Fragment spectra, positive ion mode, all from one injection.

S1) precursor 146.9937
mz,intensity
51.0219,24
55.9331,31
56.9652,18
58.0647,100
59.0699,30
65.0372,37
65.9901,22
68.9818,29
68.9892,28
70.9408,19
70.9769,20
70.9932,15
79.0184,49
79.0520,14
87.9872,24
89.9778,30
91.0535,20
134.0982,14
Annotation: Reads as inorganic or metal-containing ion. A better scan would help confirm this. It comes off at 0.6 min.

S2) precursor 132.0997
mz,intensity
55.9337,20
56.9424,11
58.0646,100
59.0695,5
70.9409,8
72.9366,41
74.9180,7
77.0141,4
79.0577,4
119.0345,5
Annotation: C6H14NO2+; most likely C6H13NO2 as [M+H]+. No structure assigned. It comes off at 0.4 min.

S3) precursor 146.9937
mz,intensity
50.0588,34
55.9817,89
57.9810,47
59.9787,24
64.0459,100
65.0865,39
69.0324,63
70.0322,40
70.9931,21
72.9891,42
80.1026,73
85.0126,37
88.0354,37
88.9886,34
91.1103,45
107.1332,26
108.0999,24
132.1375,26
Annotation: Reads as inorganic or metal-containing ion. A better scan would help confirm this. It comes off at 0.4 min.

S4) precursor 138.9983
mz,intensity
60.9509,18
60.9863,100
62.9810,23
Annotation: Reads as inorganic or metal-containing ion. It comes off at 0.4 min.

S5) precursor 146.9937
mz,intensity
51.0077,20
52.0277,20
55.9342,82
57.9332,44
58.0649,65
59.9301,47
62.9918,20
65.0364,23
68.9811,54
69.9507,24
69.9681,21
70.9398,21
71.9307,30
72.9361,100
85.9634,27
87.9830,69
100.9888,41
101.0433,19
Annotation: Reads as inorganic or metal-containing ion. A better scan would help confirm this. It comes off at 0.4 min.

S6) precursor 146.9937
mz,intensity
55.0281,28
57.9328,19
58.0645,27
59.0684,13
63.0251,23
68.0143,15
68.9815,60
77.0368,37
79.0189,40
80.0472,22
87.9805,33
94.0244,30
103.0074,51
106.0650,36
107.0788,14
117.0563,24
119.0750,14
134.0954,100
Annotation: Reads as inorganic or metal-containing ion. A better scan would help confirm this. It comes off at 0.6 min.

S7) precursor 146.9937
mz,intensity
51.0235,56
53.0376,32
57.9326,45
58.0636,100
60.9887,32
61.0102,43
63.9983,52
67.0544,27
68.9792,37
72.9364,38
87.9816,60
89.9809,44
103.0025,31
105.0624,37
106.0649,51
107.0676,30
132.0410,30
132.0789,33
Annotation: Reads as inorganic or metal-containing ion. A better scan would help confirm this. It comes off at 0.4 min.

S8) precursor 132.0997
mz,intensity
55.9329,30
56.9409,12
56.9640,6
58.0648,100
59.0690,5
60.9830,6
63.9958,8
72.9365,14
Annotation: C6H14NO2+; most likely C6H13NO2 as [M+H]+. No structure assigned. It comes off at 0.4 min.

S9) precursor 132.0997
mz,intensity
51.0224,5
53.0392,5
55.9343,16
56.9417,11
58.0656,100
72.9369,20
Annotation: Main product ions: 58.0656 C3H8N+, 53.0392 C4H5+, 51.0224 C4H3+. C6H14NO2+; most likely C6H13NO2 as [M+H]+. No structure assigned. It comes off at 0.5 min.

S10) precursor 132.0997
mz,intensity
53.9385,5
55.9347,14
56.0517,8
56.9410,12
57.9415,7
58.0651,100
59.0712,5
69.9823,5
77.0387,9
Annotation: Low-mass fragments fit 58.0651 C3H8N+. It comes off at 0.6 min.

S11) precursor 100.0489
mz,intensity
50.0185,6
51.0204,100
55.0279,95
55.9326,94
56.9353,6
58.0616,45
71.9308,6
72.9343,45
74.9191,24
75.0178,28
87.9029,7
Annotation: Neutral losses: CH3NO to 55.0279. Low-mass fragments fit 55.0279 C2H3N2+. It comes off at 0.6 min.

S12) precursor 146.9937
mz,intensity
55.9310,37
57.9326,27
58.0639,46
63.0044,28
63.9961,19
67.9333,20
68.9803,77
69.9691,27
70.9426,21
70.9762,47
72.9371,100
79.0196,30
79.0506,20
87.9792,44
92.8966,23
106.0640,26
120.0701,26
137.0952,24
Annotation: Reads as inorganic or metal-containing ion. It comes off at 0.4 min.

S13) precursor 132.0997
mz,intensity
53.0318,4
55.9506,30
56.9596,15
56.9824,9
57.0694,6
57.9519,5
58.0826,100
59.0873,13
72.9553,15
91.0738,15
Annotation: Low-mass fragments fit 91.0738 C4H11O2+, 57.0694 C4H9+. It comes off at 0.5 min.

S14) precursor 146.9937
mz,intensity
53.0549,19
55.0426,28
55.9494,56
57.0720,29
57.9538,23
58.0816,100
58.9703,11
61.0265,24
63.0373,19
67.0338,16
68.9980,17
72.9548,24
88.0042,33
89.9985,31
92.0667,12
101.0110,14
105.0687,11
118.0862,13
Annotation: No confident match or formula. It comes off at 0.5 min.

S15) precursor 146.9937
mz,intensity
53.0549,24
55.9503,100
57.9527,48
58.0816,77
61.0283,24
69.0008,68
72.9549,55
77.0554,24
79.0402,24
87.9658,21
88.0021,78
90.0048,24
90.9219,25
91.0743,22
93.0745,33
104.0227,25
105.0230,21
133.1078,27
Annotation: Unknown. It comes off at 0.5 min.

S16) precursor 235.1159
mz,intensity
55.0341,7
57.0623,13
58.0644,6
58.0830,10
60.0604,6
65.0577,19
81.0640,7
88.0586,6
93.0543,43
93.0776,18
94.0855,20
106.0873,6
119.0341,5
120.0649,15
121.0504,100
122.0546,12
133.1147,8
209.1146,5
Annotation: Low-mass fragments fit 106.0873 C4H12NO2+, 93.0543 C3H9O3+. It comes off at 0.5 min.

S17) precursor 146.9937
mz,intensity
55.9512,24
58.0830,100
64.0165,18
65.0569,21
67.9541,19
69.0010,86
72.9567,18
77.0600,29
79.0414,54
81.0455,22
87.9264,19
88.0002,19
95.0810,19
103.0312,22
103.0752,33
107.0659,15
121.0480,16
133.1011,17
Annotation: No annotation. It comes off at 0.5 min.

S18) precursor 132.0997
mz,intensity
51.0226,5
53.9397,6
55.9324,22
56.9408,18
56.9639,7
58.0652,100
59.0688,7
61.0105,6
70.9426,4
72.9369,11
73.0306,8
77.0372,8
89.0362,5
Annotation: Fragment formulas: 58.0652 C3H8N+, 51.0226 C4H3+. C6H14NO2+; most likely C6H13NO2 as [M+H]+. No structure assigned. It comes off at 0.5 min.

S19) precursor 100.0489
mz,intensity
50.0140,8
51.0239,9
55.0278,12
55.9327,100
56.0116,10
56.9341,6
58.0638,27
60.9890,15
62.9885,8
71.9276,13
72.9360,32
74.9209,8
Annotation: Neutral losses: CH3NO to 55.0278. Low-mass fragments fit 56.0116 C2H2NO+, 55.0278 C2H3N2+. It comes off at 0.6 min.

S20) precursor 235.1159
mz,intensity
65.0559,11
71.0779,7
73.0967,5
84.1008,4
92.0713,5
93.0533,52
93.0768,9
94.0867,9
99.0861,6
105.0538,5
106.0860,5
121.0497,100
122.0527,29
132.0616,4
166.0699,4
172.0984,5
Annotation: Tentative formulas, best first: C10H19O6+ (score 0.20, explains 32%). Low-mass fragments fit 93.0533 C3H9O3+. It comes off at 0.5 min.

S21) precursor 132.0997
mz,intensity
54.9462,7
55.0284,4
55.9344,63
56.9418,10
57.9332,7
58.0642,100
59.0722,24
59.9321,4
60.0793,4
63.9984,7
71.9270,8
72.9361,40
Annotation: Fragment formulas: 60.0793 C3H10N+, 58.0642 C3H8N+. C6H14NO2+; most likely C6H13NO2 as [M+H]+. No structure assigned. It comes off at 0.4 min.

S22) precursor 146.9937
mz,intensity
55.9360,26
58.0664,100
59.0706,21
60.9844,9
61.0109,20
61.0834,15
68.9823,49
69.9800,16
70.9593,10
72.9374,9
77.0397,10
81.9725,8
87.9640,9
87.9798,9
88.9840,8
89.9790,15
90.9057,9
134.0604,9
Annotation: Reads as inorganic or metal-containing ion. A better scan would help confirm this. It comes off at 0.6 min.

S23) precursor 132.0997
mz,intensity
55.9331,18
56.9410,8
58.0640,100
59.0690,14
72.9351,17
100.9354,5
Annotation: C6H14NO2+; most likely C6H13NO2 as [M+H]+. No structure assigned. It comes off at 0.6 min.

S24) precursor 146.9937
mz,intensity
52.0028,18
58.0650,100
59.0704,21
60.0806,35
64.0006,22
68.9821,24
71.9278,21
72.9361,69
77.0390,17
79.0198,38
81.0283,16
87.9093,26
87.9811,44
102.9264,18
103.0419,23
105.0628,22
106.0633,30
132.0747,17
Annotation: Reads as inorganic or metal-containing ion. A better scan would help confirm this. It comes off at 0.5 min.

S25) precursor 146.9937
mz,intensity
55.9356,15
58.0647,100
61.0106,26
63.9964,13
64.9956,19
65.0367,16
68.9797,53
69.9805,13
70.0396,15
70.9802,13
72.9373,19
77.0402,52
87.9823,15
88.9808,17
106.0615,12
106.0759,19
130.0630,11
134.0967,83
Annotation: Reads as inorganic or metal-containing ion. A better scan would help confirm this. It comes off at 0.6 min.

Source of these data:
Study organism: Marine sponges, algae and tunicates
Study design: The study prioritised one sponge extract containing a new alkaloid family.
Material: marine sponge n-BuOH extract
Method: UPLC-QTOF MS/MS, Agilent 6545
Extract: n-BuOH partition of EtOH extract
Title: Marine Specimens Lab
MassIVE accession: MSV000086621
